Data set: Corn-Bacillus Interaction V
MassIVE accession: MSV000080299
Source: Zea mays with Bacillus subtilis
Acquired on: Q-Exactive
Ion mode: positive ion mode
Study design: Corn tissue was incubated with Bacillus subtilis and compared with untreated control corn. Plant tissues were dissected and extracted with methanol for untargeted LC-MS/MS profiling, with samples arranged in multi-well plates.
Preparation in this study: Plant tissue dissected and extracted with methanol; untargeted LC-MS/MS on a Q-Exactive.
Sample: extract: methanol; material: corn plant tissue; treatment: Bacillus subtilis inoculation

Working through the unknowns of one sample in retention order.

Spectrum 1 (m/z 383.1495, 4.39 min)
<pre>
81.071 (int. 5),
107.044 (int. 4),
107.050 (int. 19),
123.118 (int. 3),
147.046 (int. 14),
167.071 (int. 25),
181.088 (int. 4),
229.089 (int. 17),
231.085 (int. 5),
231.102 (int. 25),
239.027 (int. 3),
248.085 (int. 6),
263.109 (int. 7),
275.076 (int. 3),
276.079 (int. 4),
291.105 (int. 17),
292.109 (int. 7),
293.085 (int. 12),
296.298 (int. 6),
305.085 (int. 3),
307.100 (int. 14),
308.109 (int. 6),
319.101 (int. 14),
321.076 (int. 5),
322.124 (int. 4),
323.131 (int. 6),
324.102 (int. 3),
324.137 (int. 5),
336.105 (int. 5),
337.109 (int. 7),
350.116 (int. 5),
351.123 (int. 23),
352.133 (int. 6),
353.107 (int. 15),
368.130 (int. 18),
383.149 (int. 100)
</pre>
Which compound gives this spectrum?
Ion formula probably C22H23O6+. May be an in-source fragment.

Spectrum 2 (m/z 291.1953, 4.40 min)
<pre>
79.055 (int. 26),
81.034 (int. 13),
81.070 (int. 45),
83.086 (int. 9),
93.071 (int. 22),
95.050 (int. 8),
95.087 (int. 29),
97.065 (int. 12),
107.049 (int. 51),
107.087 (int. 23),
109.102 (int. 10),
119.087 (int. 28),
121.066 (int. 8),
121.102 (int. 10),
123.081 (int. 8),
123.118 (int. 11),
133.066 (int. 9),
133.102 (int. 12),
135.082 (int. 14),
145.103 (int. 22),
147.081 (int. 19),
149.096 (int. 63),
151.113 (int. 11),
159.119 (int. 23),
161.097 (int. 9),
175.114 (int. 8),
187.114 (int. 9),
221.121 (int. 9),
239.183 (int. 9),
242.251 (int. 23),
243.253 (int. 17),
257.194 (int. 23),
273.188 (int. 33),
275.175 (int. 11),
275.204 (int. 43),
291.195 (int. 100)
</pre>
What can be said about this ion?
Ion formula C18H27O3+; adduct and structure open. This scan alone may not settle the call. (p = 0.98).
Annotated peaks: 291.195 C18H27O3+ precursor; 149.096 C10H13O+; 147.081 C10H11O+; 123.118 C9H15+; 123.081 C8H11O+; 121.102 C9H13+; 121.066 C8H9O+; 109.102 C8H13+; 107.049 C7H7O+; 97.065 C6H9O+; 95.087 C7H11+; 95.050 C6H7O+; 93.071 C7H9+; 83.086 C6H11+; 81.070 C6H9+; 81.034 C5H5O+; 79.055 C6H7+

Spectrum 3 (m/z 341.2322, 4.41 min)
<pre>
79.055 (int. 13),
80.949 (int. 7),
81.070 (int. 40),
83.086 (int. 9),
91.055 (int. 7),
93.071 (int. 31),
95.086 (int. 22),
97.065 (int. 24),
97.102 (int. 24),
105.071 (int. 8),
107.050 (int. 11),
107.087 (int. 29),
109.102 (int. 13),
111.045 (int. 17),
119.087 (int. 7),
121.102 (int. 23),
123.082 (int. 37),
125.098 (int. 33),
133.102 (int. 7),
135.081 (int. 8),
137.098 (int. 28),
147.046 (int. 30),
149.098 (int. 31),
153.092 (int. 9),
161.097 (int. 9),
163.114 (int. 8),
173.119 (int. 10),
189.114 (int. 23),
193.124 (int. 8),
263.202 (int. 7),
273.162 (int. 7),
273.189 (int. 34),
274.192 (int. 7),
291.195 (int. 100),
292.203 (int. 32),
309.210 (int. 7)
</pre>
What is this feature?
Likely formula C19H32O5 ([M+H]+, ion C19H33O5+). This scan alone may not settle the call. (p = 0.80).
Annotated peaks: 292.203 C18H28O3+•; 291.195 C18H27O3+ (loss of CH6O2); 161.097 C11H13O+; 135.081 C9H11O+; 133.102 C10H13+; 111.045 C6H7O2+; 109.102 C8H13+; 107.050 C7H7O+; 105.071 C8H9+; 97.065 C6H9O+; 95.086 C7H11+; 93.071 C7H9+; 91.055 C7H7+; 83.086 C6H11+; 81.070 C6H9+; 79.055 C6H7+

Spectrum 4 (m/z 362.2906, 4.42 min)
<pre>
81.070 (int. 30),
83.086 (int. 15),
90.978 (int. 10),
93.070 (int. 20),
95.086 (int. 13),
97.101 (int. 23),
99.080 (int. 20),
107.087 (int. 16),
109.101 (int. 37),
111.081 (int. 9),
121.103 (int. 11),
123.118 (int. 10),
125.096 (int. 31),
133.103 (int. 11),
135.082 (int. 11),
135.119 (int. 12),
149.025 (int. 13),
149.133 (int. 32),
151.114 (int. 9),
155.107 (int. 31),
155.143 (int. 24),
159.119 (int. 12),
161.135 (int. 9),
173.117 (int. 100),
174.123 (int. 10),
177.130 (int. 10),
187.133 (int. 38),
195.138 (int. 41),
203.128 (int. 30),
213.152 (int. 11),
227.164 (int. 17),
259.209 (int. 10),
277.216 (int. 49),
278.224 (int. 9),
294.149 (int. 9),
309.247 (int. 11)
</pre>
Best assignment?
Likely formula C19H36O5 ([M+NH4]+, ion C19H40NO5+). (p = 0.94).
Annotated peaks: 277.216 C18H29O2+ (loss of CH11NO3); 203.128 C10H19O4+; 195.138 C12H19O2+; 187.133 C10H19O3+; 173.117 C9H17O3+; 155.143 C10H19O+; 155.107 C9H15O2+; 149.133 C11H17+; 125.096 C8H13O+; 111.081 C7H11O+; 109.101 C8H13+; 99.080 C6H11O+; 97.101 C7H13+; 95.086 C7H11+; 93.070 C7H9+; 83.086 C6H11+; 81.070 C6H9+

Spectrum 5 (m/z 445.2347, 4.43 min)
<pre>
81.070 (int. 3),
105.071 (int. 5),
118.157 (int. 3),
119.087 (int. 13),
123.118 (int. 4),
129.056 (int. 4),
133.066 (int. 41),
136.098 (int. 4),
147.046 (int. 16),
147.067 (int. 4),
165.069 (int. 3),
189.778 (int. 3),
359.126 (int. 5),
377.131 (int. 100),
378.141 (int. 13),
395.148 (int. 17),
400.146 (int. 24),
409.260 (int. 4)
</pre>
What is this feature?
Ion formula probably C22H38O7P+. This scan alone may not settle the call. Some main peaks are unassigned, so the spectrum may be mixed.

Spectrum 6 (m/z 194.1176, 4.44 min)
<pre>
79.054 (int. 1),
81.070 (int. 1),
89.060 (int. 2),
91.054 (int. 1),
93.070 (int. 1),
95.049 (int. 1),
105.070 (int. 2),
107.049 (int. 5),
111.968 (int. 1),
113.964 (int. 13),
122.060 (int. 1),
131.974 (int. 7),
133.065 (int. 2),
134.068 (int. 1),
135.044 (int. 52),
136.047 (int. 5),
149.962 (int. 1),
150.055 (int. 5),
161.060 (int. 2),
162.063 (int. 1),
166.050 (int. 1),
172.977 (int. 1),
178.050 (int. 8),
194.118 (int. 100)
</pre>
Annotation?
Ion formula probably C11H16NO2+. (p = 0.79).
Annotated peaks: 194.118 C11H16NO2+ precursor; 150.055 C8H8NO2+ (loss of C3H8); 135.044 C8H7O2+ (loss of C3H9N); 107.049 C7H7O+ (loss of C4H9NO)

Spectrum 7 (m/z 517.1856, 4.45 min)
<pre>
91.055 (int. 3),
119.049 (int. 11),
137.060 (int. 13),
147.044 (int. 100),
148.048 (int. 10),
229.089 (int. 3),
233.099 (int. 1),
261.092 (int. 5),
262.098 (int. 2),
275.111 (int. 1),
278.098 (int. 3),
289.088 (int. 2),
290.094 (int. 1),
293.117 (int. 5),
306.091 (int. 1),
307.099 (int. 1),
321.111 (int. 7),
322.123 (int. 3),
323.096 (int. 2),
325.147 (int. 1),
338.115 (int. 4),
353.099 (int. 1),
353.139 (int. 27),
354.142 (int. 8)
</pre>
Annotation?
Ion formula probably C30H29O8+. (p = 0.83).
Annotated peaks: 353.139 C21H21O5+; 321.111 C20H17O4+; 293.117 C19H17O3+; 261.092 C18H13O2+; 147.044 C9H7O2+; 137.060 C8H9O2+; 119.049 C8H7O+

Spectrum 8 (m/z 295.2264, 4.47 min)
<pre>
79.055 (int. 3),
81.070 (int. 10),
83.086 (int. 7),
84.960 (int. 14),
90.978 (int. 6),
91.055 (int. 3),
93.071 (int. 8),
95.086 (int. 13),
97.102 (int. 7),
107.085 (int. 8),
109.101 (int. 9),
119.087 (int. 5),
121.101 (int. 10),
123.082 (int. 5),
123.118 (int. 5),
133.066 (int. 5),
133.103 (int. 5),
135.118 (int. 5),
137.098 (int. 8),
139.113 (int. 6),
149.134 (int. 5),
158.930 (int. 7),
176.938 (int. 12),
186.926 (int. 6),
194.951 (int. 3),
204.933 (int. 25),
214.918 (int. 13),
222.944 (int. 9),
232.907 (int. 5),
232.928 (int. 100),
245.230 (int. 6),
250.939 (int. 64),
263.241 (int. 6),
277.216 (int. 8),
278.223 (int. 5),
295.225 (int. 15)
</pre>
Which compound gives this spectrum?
Ion formula probably C18H31O3+. Some main peaks are unassigned, so the spectrum may be mixed.

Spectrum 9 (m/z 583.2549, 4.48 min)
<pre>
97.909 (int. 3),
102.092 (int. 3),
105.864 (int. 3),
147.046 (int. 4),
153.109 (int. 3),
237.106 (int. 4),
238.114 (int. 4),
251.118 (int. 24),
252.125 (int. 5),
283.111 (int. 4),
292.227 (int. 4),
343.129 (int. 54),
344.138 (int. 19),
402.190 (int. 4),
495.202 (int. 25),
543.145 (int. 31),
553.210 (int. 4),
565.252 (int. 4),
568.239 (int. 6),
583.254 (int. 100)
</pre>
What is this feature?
Ion formula probably C33H35N4O6+. (p = 0.51).
Annotated peaks: 583.254 C33H35N4O6+ precursor; 553.210 C31H29N4O6+ (loss of C2H6); 495.202 C29H27N4O4+ (loss of C4H8O2); 344.138 C21H18N3O2+; 343.129 C18H19N2O5+; 283.111 C21H15O+; 252.125 C16H16N2O+•; 251.118 C16H15N2O+; 102.092 C5H12NO+

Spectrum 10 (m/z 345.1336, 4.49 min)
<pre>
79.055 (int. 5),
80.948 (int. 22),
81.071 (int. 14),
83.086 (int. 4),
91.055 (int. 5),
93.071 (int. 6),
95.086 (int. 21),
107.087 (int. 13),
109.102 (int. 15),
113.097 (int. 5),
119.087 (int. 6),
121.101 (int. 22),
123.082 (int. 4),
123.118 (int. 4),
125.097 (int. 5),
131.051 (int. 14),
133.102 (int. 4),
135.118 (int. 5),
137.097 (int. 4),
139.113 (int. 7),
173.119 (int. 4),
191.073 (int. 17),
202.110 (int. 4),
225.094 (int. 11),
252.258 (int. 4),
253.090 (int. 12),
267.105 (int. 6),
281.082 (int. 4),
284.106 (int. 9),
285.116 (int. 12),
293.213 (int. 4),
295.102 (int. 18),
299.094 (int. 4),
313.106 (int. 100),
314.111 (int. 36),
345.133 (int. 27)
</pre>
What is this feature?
Ion formula C19H21O6+; adduct and structure open. This scan alone may not settle the call.

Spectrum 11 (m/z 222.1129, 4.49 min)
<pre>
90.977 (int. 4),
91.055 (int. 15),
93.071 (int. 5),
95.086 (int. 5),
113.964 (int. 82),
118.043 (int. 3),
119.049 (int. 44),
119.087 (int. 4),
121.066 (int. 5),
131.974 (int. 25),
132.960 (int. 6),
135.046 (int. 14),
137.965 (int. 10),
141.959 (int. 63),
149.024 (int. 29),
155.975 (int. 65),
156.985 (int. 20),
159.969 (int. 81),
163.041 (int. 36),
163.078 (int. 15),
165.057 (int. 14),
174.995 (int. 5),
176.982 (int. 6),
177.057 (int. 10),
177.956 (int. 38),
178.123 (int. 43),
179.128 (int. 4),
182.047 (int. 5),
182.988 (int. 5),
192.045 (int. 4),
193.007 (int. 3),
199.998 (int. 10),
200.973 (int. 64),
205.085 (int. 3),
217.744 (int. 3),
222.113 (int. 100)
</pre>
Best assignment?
Ion formula C12H16NO3+; adduct and structure open. This scan alone may not settle the call. Some main peaks are unassigned, so the spectrum may be mixed.

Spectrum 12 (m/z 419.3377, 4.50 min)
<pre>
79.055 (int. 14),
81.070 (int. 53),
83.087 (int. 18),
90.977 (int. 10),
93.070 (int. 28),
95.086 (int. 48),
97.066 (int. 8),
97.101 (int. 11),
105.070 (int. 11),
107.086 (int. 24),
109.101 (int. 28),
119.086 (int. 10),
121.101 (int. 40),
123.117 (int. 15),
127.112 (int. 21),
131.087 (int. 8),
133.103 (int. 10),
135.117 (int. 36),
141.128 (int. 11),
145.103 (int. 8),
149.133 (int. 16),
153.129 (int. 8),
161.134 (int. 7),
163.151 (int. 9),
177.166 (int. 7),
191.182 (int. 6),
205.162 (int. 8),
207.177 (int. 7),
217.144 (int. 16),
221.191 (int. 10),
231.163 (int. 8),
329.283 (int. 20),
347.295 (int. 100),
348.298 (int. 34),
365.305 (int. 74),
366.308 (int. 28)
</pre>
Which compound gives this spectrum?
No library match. Formula candidates: C23H47O6+ 0.56. The first would be C23H46O6 as [M+H]+. If C23H47O6+: fragments: 365.305 C23H41O3+, 347.295 C23H39O2+, 329.283 C23H37O+, 221.191 C15H25O+, 217.144 C11H21O4+, 149.133 C11H17+, 141.128 C9H17O+, 135.117 C10H15+, 127.112 C8H15O+, 123.117 C9H15+, 121.101 C9H13+, 119.086 C9H11+, 109.101 C8H13+, 107.086 C8H11+, 105.070 C8H9+, 97.101 C7H13+, 97.066 C6H9O+, 95.086 C7H11+, 93.070 C7H9+, 83.087 C6H11+, 81.070 C6H9+, 79.055 C6H7+. Losses from the precursor: 3 H2O to 365.305.

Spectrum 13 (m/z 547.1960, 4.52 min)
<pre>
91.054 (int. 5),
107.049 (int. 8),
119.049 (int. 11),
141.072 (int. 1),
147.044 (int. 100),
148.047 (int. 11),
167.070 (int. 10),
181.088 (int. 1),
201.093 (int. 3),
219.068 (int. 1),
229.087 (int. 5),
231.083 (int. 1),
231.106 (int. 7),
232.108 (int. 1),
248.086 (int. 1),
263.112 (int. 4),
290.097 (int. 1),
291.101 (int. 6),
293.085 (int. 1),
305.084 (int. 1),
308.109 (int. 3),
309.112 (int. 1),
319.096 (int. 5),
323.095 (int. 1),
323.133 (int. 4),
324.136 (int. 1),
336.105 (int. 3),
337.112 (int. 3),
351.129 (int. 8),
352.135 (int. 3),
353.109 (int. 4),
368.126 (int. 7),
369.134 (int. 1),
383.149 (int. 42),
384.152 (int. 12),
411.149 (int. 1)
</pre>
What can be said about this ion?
Likely formula C31H30O9 ([M+H]+, ion C31H31O9+). (p = 0.75).
Annotated peaks: 383.149 C22H23O6+; 319.096 C20H15O4+; 291.101 C19H15O3+; 229.087 C14H13O3+; 167.070 C9H11O3+; 147.044 C9H7O2+; 119.049 C8H7O+; 107.049 C7H7O+; 91.054 C7H7+

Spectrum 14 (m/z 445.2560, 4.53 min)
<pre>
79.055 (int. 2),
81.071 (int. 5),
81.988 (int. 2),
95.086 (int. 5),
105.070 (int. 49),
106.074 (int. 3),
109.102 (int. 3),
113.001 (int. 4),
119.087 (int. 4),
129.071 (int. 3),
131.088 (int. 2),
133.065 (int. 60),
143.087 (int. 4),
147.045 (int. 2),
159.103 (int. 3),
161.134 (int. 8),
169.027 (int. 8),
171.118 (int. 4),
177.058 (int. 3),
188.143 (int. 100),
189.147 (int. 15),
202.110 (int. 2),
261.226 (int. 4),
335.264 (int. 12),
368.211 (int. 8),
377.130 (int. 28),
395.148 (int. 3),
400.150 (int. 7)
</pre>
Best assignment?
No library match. No formula scored well. Small ions: 105.070 C8H9+, 95.086 C7H11+.

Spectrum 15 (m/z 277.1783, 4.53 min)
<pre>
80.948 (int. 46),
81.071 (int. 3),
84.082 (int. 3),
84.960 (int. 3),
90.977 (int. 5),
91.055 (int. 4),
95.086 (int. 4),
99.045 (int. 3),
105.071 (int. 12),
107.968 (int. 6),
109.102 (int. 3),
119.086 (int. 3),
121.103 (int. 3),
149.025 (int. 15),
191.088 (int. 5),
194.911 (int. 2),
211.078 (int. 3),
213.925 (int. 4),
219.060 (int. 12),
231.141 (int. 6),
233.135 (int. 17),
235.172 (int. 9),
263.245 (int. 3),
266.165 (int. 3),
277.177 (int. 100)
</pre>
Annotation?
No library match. No formula scored well. Small ions: 119.086 C9H11+, 99.045 C5H7O2+, 95.086 C7H11+, 81.071 C6H9+.

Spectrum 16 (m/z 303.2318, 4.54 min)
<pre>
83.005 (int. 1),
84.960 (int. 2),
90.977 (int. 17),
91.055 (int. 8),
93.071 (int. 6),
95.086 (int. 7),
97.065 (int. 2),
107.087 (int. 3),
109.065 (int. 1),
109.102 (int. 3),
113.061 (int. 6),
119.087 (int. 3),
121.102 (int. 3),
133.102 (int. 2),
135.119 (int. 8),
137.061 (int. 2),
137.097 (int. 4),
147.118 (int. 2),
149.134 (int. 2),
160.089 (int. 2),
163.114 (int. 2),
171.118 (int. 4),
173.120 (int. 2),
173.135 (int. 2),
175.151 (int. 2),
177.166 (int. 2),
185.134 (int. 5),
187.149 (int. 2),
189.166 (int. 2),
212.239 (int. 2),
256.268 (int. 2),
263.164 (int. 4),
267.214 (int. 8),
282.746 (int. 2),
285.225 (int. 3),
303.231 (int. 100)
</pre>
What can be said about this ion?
Ion formula C20H31O2+; adduct and structure open.
